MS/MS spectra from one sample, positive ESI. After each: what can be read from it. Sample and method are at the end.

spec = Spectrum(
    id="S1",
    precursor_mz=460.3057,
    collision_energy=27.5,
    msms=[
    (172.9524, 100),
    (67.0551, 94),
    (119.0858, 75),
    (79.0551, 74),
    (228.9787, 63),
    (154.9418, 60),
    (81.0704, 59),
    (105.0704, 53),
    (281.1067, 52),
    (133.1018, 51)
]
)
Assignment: Tentative composition C27H42NO5+.
Peak formulas, by exact mass: m/z 133.1018 C10H13+; m/z 119.0858 C9H11+; m/z 105.0704 C8H9+; m/z 81.0704 C6H9+; m/z 79.0551 C6H7+; m/z 67.0551 C5H7+

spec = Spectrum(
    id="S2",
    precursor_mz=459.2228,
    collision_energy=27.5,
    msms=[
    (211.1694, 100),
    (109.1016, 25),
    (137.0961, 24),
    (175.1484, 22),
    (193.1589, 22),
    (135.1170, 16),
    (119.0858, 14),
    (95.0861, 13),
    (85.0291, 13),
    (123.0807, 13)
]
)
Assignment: [M+H]+ of C22H34O10; a weak lead is CC1=CC(=O)CC(C)(C)C1CCC(C)OC1OC(COC(=O)CC(=O)O)C(O)C(O)C1O or something close to it. Likely class: Fatty Acyls.
Peak formulas, by exact mass: m/z 211.1694 C13H23O2+; m/z 193.1589 C13H21O+; m/z 175.1484 C13H19+; m/z 137.0961 C9H13O+; m/z 135.1170 C10H15+; m/z 123.0807 C8H11O+; m/z 119.0858 C9H11+; m/z 109.1016 C8H13+; m/z 95.0861 C7H11+; m/z 85.0291 C4H5O2+
Candidates for C22H34O10 [M+H]+, with the chance of each: CC1=CC(=O)CC(C)(C)C1CCC(C)OC1OC(COC(=O)CC(=O)O)C(O)C(O)C1O, p=66%; not listed, p=34%

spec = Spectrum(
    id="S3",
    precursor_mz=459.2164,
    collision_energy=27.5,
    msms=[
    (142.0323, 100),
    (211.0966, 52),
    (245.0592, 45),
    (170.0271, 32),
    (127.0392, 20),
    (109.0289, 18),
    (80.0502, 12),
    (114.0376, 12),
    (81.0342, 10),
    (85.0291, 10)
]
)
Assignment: Tentative composition C21H35N2O7S+.
Peak formulas, by exact mass: m/z 245.0592 C9H13N2O4S+; m/z 211.0966 C11H15O4+; m/z 170.0271 C7H8NO2S+; m/z 142.0323 C6H8NOS+; m/z 127.0392 C6H7O3+; m/z 114.0376 C5H8NS+; m/z 109.0289 C6H5O2+; m/z 85.0291 C4H5O2+; m/z 81.0342 C5H5O+; m/z 80.0502 C5H6N+

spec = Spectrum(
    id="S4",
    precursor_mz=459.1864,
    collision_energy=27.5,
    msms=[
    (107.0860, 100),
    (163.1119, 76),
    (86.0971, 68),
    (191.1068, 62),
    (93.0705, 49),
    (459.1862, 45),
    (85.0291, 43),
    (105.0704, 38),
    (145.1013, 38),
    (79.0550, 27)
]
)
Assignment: By mass alone: 163.1119 C11H15O+, 145.1013 C11H13+, 107.0860 C8H11+, 105.0704 C8H9+, 93.0705 C7H9+, 86.0971 C5H12N+, 85.0291 C4H5O2+, 79.0550 C6H7+. Possible markers: 86.0971 (leucine or isoleucine immonium). No formula scored well. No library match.

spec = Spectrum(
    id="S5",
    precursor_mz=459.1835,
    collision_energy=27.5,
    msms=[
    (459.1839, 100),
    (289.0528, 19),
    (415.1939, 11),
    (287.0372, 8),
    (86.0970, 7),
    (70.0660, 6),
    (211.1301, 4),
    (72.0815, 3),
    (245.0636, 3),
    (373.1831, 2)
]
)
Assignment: Precursor loses CO2 to 415.1939, C3H2O3 to 373.1831. By mass alone: 86.0970 C5H12N+, 72.0815 C4H10N+. Possible markers: 86.0970 (leucine or isoleucine immonium). No formula scored well. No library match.

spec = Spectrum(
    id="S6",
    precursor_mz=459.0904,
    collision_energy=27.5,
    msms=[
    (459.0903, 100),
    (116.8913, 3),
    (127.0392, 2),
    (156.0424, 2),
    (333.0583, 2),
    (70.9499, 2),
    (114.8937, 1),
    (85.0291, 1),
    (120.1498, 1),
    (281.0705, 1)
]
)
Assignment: By mass alone: 127.0392 C6H7O3+, 85.0291 C4H5O2+. No formula scored well. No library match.

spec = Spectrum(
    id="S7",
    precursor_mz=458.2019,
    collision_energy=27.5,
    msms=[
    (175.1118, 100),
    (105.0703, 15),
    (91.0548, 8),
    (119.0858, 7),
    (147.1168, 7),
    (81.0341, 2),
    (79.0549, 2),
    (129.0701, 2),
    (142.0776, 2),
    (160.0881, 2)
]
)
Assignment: Likely formula C21H28O10 ([M+NH4]+, ion C21H32NO10+).
Peak formulas, by exact mass: m/z 175.1118 C12H15O+; m/z 147.1168 C11H15+; m/z 119.0858 C9H11+; m/z 105.0703 C8H9+; m/z 91.0548 C7H7+

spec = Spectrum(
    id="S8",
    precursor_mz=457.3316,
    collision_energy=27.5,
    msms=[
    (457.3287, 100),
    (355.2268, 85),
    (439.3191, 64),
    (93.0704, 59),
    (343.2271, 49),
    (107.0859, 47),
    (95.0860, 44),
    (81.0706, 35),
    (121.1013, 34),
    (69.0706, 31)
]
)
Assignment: By mass alone: 121.1013 C9H13+, 107.0859 C8H11+, 95.0860 C7H11+, 93.0704 C7H9+, 81.0706 C6H9+, 69.0706 C5H9+. No formula scored well. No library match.

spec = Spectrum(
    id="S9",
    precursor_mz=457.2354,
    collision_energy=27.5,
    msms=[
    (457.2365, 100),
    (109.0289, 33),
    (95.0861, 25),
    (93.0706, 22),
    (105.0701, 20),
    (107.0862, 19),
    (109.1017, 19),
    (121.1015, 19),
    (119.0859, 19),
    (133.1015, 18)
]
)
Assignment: Formula candidates: C23H38O7P+, score 0.57. If right, neutral C23H37O7P, [M+H]+. Assuming C23H38O7P+: peaks explained: 133.1015 C10H13+, 121.1015 C9H13+, 119.0859 C9H11+, 109.1017 C8H13+, 109.0289 C6H5O2+, 107.0862 C8H11+, 105.0701 C8H9+, 95.0861 C7H11+, 93.0706 C7H9+. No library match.

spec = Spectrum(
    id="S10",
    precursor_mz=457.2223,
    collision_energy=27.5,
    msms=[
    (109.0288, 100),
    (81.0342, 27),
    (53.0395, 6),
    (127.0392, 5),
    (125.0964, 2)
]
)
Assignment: Formula candidates: C26H33O7+, score 0.86. Assuming C26H33O7+: main product ions: 127.0392 C6H7O3+, 109.0288 C6H5O2+, 81.0342 C5H5O+, 53.0395 C4H5+. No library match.

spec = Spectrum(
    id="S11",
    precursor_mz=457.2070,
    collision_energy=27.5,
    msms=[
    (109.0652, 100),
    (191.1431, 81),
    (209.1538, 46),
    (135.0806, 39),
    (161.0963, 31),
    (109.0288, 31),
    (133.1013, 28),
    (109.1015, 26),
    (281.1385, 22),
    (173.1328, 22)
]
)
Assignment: Likely formula C22H32O10 ([M+H]+, ion C22H33O10+).
Peak formulas, by exact mass: m/z 281.1385 C15H21O5+ (loss of C7H12O5); m/z 209.1538 C13H21O2+; m/z 191.1431 C13H19O+; m/z 173.1328 C13H17+; m/z 161.0963 C11H13O+; m/z 135.0806 C9H11O+; m/z 133.1013 C10H13+; m/z 109.1015 C8H13+; m/z 109.0652 C7H9O+; m/z 109.0288 C6H5O2+
Candidates for C22H32O10 [M+H]+, with the chance of each: CC1=CC(=O)CC(C)(C)C1C=CC(C)OC1OC(COC(=O)CC(=O)O)C(O)C(O)C1O (in silico), p=8%; CC(=O)C=CC1=C(C)CC(OC2OC(COC(=O)CC(=O)O)C(O)C(O)C2O)CC1(C)C (in silico), p=4%; not listed, p=88%

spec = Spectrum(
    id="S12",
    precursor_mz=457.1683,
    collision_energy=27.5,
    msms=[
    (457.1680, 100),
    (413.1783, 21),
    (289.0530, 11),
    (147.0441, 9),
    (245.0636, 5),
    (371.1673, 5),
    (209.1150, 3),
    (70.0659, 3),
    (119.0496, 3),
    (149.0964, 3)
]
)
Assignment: Precursor loses CO2 to 413.1783. By mass alone: 149.0964 C10H13O+, 70.0659 C4H8N+. Possible markers: 70.0659 (proline immonium). No formula scored well. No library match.

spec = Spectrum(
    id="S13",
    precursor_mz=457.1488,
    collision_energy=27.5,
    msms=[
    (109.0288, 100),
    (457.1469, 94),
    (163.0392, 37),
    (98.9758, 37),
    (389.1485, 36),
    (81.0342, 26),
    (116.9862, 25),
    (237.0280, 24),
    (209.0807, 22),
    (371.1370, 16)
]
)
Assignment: Reads as metal adduct ion.

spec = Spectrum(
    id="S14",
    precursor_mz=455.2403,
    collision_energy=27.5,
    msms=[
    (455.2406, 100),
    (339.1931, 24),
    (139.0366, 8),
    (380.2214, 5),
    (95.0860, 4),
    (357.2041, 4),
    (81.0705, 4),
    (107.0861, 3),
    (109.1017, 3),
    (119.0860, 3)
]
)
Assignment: Likely formula C25H36O6 ([M+Na]+, ion C25H36NaO6+).
Peak formulas, by exact mass: m/z 455.2406 C25H36NaO6+ precursor; m/z 380.2214 C21H32O6+•; m/z 357.2041 C20H30NaO4+ (loss of C5H6O2); m/z 339.1931 C20H28NaO3+ (loss of C5H8O3); m/z 139.0366 C5H8NaO3+; m/z 119.0860 C9H11+; m/z 109.1017 C8H13+; m/z 107.0861 C8H11+; m/z 95.0860 C7H11+; m/z 81.0705 C6H9+

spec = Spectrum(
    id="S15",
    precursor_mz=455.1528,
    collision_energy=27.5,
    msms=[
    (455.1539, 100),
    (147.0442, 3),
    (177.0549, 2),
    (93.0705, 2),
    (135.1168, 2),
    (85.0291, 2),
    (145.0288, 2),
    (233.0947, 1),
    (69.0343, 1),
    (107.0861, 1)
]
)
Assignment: By mass alone: 135.1168 C10H15+, 107.0861 C8H11+, 93.0705 C7H9+, 85.0291 C4H5O2+. No formula scored well. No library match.

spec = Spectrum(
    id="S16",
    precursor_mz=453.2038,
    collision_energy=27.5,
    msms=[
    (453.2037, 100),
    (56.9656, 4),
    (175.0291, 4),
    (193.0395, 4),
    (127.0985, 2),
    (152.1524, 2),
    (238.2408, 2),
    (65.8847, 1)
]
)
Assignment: Tentative composition C26H25N6O2+.
Peak formulas, by exact mass: m/z 453.2037 C26H25N6O2+ precursor; m/z 127.0985 C5H11N4+

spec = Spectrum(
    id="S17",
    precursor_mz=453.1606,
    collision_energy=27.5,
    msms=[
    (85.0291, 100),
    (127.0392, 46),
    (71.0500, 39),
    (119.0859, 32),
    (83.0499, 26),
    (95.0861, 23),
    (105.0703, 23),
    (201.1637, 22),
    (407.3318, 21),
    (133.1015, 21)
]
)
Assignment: Tentative composition C18H29O13+.
Peak formulas, by exact mass: m/z 201.1637 C15H21+; m/z 133.1015 C10H13+; m/z 127.0392 C6H7O3+; m/z 119.0859 C9H11+; m/z 105.0703 C8H9+; m/z 95.0861 C7H11+; m/z 85.0291 C4H5O2+; m/z 83.0499 C5H7O+; m/z 71.0500 C4H7O+

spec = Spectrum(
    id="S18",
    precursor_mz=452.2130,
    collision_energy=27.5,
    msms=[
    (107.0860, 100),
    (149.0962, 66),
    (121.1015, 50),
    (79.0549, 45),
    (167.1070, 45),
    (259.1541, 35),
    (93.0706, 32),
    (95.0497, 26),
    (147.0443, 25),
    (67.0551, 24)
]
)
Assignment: Tentative composition C19H34NO11+.
Peak formulas, by exact mass: m/z 259.1541 C13H23O5+ (loss of C6H11NO6); m/z 167.1070 C10H15O2+; m/z 149.0962 C10H13O+; m/z 147.0443 C9H7O2+; m/z 121.1015 C9H13+; m/z 107.0860 C8H11+; m/z 95.0497 C6H7O+; m/z 93.0706 C7H9+; m/z 79.0549 C6H7+; m/z 67.0551 C5H7+

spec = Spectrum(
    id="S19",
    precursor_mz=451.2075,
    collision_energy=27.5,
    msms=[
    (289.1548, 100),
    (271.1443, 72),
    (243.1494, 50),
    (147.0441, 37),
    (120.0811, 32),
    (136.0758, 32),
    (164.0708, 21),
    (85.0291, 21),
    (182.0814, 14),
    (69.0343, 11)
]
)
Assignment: Likely formula C22H30N2O8 ([M+H]+, ion C22H31N2O8+).
Peak formulas, by exact mass: m/z 289.1548 C16H21N2O3+ (loss of C6H10O5); m/z 271.1443 C16H19N2O2+ (loss of C6H12O6); m/z 243.1494 C15H19N2O+; m/z 182.0814 C9H12NO3+; m/z 164.0708 C9H10NO2+; m/z 147.0441 C9H7O2+; m/z 136.0758 C8H10NO+; m/z 120.0811 C8H10N+; m/z 85.0291 C4H5O2+; m/z 69.0343 C4H5O+

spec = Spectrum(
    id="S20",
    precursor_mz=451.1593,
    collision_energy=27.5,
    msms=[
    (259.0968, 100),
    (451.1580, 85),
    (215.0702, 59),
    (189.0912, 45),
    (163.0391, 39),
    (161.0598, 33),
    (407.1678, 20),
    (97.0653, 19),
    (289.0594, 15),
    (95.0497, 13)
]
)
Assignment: By mass alone: 97.0653 C6H9O+, 95.0497 C6H7O+. Formula candidates: C21H22F3N4O4+, score 0.12. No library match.

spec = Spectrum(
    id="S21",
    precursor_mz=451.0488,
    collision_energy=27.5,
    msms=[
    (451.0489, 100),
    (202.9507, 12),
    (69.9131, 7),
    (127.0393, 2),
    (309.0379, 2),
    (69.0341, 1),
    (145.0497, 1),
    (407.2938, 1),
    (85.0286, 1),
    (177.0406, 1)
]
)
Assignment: By mass alone: 127.0393 C6H7O3+, 85.0286 C4H5O2+, 69.0341 C4H5O+. No formula scored well. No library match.

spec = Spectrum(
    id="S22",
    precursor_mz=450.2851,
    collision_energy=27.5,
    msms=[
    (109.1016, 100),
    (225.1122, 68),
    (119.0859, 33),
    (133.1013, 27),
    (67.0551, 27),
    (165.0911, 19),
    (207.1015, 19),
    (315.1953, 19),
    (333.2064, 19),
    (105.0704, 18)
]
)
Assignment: Likely formula C25H36O6 ([M+NH4]+, ion C25H40NO6+).
Peak formulas, by exact mass: m/z 333.2064 C20H29O4+ (loss of C5H11NO2); m/z 315.1953 C20H27O3+ (loss of C5H13NO3); m/z 225.1122 C12H17O4+; m/z 207.1015 C12H15O3+; m/z 165.0911 C10H13O2+; m/z 133.1013 C10H13+; m/z 119.0859 C9H11+; m/z 109.1016 C8H13+; m/z 105.0704 C8H9+; m/z 67.0551 C5H7+

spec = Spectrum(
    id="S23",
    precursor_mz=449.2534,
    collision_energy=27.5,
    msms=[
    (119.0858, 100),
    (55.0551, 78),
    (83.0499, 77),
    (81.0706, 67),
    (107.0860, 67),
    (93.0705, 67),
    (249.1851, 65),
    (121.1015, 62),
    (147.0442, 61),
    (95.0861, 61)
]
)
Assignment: Tentative composition C25H37O7+.
Peak formulas, by exact mass: m/z 249.1851 C16H25O2+; m/z 147.0442 C9H7O2+; m/z 121.1015 C9H13+; m/z 119.0858 C9H11+; m/z 107.0860 C8H11+; m/z 95.0861 C7H11+; m/z 93.0705 C7H9+; m/z 83.0499 C5H7O+; m/z 81.0706 C6H9+; m/z 55.0551 C4H7+

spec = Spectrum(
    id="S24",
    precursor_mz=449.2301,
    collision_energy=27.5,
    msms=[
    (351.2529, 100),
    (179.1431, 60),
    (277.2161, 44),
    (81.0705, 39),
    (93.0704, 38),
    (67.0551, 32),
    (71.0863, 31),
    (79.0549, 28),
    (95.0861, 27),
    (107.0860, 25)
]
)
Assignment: Tentatively the lipid LPA 18:3;O (C21H37O8P, [M+H]+).
Peak formulas, by exact mass: m/z 351.2529 C21H35O4+ (loss of H3PO4); m/z 277.2161 C18H29O2+ (loss of C3H9O6P); m/z 179.1431 C12H19O+; m/z 107.0860 C8H11+; m/z 95.0861 C7H11+; m/z 93.0704 C7H9+; m/z 81.0705 C6H9+; m/z 79.0549 C6H7+; m/z 71.0863 C5H11+; m/z 67.0551 C5H7+

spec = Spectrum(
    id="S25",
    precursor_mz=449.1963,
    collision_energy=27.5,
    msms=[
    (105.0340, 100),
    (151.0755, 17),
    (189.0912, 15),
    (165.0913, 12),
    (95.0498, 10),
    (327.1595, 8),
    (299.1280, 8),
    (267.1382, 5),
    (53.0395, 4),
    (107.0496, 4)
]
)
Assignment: Tentative composition C27H29O6+.
Peak formulas, by exact mass: m/z 327.1595 C20H23O4+ (loss of C7H6O2); m/z 299.1280 C18H19O4+ (loss of C9H10O2); m/z 267.1382 C18H19O2+ (loss of C9H10O4); m/z 189.0912 C12H13O2+; m/z 165.0913 C10H13O2+; m/z 151.0755 C9H11O2+; m/z 105.0340 C7H5O+; m/z 95.0498 C6H7O+; m/z 53.0395 C4H5+

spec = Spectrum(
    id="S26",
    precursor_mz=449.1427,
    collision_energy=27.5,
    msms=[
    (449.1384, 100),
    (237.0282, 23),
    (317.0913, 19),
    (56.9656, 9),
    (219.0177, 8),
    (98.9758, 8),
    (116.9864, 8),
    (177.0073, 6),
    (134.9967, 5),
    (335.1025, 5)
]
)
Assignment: No formula scored well. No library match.

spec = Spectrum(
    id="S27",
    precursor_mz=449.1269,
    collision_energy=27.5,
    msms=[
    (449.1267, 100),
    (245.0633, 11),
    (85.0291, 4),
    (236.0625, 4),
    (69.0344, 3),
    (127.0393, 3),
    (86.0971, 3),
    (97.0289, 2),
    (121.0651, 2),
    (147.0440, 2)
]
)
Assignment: By mass alone: 127.0393 C6H7O3+, 121.0651 C8H9O+, 97.0289 C5H5O2+, 86.0971 C5H12N+, 85.0291 C4H5O2+. Possible markers: 86.0971 (leucine or isoleucine immonium). No formula scored well. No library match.

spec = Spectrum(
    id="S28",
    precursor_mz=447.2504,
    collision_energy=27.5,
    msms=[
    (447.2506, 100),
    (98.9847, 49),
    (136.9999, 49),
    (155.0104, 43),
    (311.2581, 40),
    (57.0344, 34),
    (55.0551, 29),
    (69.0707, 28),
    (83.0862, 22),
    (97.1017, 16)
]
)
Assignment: By mass alone: 97.1017 C7H13+, 83.0862 C6H11+. Formula candidates: C22H40O7P+, score 0.20. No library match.

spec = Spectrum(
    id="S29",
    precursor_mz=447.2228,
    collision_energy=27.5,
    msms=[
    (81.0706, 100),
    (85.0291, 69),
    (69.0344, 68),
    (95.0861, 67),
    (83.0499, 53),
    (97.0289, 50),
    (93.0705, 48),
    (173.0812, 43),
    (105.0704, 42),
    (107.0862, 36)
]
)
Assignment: By mass alone: 173.0812 C8H13O4+, 107.0862 C8H11+, 105.0704 C8H9+, 97.0289 C5H5O2+, 95.0861 C7H11+, 93.0705 C7H9+, 85.0291 C4H5O2+, 83.0499 C5H7O+, 81.0706 C6H9+. No formula scored well. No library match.

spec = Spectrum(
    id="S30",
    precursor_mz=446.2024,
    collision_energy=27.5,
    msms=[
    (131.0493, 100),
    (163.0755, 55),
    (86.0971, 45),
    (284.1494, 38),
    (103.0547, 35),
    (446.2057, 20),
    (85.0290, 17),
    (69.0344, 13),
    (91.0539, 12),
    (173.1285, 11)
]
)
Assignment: Tentative composition C20H32NO10+.
Peak formulas, by exact mass: m/z 446.2057 C20H32NO10+ precursor; m/z 284.1494 C14H22NO5+ (loss of C6H10O5); m/z 163.0755 C10H11O2+; m/z 131.0493 C9H7O+; m/z 103.0547 C8H7+; m/z 91.0539 C7H7+; m/z 86.0971 C5H12N+; m/z 85.0290 C4H5O2+; m/z 69.0344 C4H5O+

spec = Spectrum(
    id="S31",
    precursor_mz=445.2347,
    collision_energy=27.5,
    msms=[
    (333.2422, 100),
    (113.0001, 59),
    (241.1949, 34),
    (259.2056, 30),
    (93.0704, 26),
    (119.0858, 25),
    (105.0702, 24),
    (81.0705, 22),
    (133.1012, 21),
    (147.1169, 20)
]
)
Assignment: Likely formula C22H37O7P ([M+H]+, ion C22H38O7P+).
Peak formulas, by exact mass: m/z 333.2422 C21H33O3+ (loss of CH5O4P); m/z 259.2056 C18H27O+ (loss of C4H11O6P); m/z 241.1949 C18H25+; m/z 147.1169 C11H15+; m/z 133.1012 C10H13+; m/z 119.0858 C9H11+; m/z 113.0001 CH6O4P+; m/z 105.0702 C8H9+; m/z 93.0704 C7H9+; m/z 81.0705 C6H9+
Candidates for C22H37O7P [M+H]+, with the chance of each: CCC=CCC=CCC=CCC=CCCCCC(=O)OCC(O)COP(=O)(O)OC (in silico), p=8%; CCC=CCC=CCC=CCC=CCCCCC(=O)OC(CO)COP(=O)(O)OC (in silico), p=3%; not listed, p=89%

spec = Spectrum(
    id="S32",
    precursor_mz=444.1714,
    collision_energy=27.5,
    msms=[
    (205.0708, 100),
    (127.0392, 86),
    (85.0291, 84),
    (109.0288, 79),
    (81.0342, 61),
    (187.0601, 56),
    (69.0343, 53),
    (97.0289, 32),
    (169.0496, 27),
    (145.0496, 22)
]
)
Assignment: [M+NH4]+ of C16H26O13; a weak lead is CC(=O)OCC1OC(OC2C(COC(C)=O)OC(O)C(O)C2O)C(O)C(O)C1O or something close to it. Likely class: Organooxygen compounds.
Peak formulas, by exact mass: m/z 205.0708 C8H13O6+; m/z 187.0601 C8H11O5+; m/z 169.0496 C8H9O4+; m/z 145.0496 C6H9O4+; m/z 127.0392 C6H7O3+; m/z 109.0288 C6H5O2+; m/z 97.0289 C5H5O2+; m/z 85.0291 C4H5O2+; m/z 81.0342 C5H5O+; m/z 69.0343 C4H5O+

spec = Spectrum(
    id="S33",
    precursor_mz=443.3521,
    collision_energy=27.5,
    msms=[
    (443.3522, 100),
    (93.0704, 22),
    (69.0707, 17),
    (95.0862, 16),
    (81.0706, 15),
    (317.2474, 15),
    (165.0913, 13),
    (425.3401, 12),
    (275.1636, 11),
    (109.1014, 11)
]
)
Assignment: By mass alone: 109.1014 C8H13+, 95.0862 C7H11+, 93.0704 C7H9+, 81.0706 C6H9+. No formula scored well. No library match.

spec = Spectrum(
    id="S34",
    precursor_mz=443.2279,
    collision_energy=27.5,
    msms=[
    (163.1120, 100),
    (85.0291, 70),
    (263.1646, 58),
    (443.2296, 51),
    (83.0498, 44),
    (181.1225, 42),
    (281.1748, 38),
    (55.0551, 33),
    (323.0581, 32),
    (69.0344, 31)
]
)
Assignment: Precursor loses C6H10O5 to 281.1748, C6H12O6 to 263.1646. By mass alone: 163.1120 C11H15O+, 85.0291 C4H5O2+, 83.0498 C5H7O+. No formula scored well. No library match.

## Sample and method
Study organism: Solidago canadensis
Acquired on: Q Exactive
Title: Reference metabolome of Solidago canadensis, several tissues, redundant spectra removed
